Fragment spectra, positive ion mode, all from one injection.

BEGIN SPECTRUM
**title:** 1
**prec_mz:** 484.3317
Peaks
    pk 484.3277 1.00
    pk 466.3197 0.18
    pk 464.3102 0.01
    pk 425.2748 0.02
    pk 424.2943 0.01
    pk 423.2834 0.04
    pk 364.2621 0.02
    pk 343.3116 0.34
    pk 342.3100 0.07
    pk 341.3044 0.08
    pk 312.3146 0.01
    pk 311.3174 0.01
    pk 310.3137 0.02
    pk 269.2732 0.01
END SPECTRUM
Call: Neutral losses: H2O to 466.3197, C2H8NO4P to 343.3116. Formula: undetermined. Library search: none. Observed at 2.5 min.

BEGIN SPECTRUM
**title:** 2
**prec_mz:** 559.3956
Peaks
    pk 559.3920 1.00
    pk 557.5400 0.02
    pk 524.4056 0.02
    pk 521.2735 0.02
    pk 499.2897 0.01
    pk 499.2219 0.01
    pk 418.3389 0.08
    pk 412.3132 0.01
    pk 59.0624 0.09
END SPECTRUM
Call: Tentative composition C29H55N2O8+. This ion alone may not settle the call. Observed at 2.5 min.

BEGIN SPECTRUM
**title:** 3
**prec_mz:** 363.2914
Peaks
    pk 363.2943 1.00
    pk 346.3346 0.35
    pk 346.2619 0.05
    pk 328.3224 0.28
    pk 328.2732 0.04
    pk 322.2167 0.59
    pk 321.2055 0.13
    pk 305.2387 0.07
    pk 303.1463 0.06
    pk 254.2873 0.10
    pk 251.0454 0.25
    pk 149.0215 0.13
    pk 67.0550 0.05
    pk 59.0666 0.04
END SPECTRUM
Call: Small ions: 67.0550 C5H7+. Formula: undetermined. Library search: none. Observed at 2.5 min.

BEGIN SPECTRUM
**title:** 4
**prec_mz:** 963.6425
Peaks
    pk 963.6542 1.00
    pk 903.6201 0.11 [C44H93N2O12P2+ (C2H4O2 lost)]
    pk 903.4822 0.16
    pk 902.4495 0.21
    pk 633.3627 0.26
    pk 633.1156 0.09
    pk 482.3600 0.06
    pk 482.3336 0.97
    pk 482.3127 0.89
    pk 464.3169 0.23 [C30H42NO3+]
    pk 464.2972 0.19
    pk 369.2624 0.10 [C21H37O5+]
    pk 341.3025 0.16
    pk 327.2337 0.09
END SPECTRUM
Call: Composition C46H97N2O14P2+; not identified further. A better scan would help confirm this. Confidence 0.92. Observed at 2.5 min.

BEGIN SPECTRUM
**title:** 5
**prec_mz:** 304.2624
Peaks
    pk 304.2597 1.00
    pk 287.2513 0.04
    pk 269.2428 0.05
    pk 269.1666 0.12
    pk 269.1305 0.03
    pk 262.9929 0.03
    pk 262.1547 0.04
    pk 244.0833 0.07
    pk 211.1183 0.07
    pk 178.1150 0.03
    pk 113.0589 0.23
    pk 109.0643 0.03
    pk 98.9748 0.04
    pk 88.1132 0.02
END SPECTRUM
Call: Tentative composition C18H35NNaO+. This ion alone may not settle the call. Observed at 2.6 min.

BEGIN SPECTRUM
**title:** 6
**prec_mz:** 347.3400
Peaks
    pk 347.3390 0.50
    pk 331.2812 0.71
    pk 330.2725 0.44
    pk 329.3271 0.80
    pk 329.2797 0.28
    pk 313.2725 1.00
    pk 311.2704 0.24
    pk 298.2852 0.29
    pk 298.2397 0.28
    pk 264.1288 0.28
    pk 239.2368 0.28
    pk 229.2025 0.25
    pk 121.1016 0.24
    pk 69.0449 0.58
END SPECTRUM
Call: Small ions: 121.1016 C9H13+, 69.0449 C3H5N2+. Formula: undetermined. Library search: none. Observed at 2.6 min.

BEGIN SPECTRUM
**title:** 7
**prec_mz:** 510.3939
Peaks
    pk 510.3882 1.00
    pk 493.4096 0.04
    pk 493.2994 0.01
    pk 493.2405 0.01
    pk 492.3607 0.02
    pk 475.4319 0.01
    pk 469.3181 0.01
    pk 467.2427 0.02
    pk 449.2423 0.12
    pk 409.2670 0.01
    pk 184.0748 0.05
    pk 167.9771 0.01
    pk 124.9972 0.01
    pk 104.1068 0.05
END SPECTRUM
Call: Composition C26H57NO6P+; not identified further. Observed at 2.8 min.

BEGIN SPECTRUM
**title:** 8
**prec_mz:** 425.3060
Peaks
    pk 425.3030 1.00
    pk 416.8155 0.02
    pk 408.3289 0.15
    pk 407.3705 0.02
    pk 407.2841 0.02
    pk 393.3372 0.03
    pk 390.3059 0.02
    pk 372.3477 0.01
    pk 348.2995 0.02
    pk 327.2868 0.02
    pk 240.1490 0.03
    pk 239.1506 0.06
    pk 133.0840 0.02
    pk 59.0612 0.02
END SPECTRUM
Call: Small ions: 59.0612 C2H7N2+. Formula: undetermined. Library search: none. Observed at 3.0 min.

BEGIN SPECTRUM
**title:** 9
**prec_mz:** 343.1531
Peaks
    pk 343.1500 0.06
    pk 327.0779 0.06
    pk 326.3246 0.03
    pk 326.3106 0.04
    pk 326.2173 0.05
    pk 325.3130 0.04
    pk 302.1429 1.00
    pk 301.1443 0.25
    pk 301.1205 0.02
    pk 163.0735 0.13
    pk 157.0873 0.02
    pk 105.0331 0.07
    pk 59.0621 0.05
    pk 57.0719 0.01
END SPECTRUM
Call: Tentative composition C20H23O5+. Some main peaks are unassigned, so the spectrum may be mixed. Observed at 3.1 min.

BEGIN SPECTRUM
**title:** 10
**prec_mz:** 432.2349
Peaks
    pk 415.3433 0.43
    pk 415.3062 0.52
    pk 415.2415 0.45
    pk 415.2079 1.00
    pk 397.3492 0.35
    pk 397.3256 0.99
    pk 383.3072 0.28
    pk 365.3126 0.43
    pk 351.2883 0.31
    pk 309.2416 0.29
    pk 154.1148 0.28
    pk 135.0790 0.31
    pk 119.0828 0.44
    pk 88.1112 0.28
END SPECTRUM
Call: Neutral losses: NH3 to 415.2079. Small ions: 88.1112 C5H14N+. Formula: undetermined. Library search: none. Observed at 3.1 min.

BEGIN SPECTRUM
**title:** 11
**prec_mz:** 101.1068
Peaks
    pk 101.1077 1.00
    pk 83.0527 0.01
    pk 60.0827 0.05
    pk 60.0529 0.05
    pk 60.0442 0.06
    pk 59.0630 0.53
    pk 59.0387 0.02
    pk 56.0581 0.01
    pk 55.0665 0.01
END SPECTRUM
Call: Ion C5H13N2+, likely [M+H]+ of C5H12N2; structure open. Observed at 3.5 min.

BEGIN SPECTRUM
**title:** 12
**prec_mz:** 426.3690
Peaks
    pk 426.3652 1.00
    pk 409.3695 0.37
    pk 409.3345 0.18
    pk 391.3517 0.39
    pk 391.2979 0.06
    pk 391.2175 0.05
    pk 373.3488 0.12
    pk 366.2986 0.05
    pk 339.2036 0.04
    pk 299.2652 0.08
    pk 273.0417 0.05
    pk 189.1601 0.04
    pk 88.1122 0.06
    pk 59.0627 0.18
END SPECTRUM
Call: Small ions: 88.1122 C5H14N+. Formula: undetermined. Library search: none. Observed at 3.5 min.

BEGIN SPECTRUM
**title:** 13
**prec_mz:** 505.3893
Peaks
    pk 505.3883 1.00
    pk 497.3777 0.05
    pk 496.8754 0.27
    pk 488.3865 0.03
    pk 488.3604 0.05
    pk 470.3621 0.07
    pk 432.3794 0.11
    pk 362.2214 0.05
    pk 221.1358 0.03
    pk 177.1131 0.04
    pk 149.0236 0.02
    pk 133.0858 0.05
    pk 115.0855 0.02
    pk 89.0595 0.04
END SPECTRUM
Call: Neutral losses: NH3 to 488.3604. Small ions: 89.0595 C4H9O2+. Formula: undetermined. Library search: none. Observed at 3.8 min.

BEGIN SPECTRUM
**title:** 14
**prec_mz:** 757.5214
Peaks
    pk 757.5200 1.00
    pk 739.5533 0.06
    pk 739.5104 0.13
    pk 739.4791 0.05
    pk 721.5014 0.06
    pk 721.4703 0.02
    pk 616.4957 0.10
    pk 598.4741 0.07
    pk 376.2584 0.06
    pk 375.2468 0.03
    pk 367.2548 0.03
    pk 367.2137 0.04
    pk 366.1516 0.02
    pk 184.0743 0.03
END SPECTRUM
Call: Neutral losses: H2O to 739.5104, 2 H2O to 721.5014. Formula: undetermined. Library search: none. Observed at 4.1 min.

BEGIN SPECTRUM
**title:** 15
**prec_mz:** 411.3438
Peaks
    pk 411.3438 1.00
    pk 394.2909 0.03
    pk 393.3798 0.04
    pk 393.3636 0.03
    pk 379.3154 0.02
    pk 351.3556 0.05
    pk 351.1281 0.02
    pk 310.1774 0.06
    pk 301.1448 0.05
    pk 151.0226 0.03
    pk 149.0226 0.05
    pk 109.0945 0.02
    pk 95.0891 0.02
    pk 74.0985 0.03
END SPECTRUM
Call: Formula: undetermined. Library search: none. Observed at 4.4 min.

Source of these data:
Sample origin: Mus musculus
Method: QTOF positive mode
Genotype: wild type
Treatment: adipocyte conditioned medium, palmitate + oleate
Material: macrophages
Dataset: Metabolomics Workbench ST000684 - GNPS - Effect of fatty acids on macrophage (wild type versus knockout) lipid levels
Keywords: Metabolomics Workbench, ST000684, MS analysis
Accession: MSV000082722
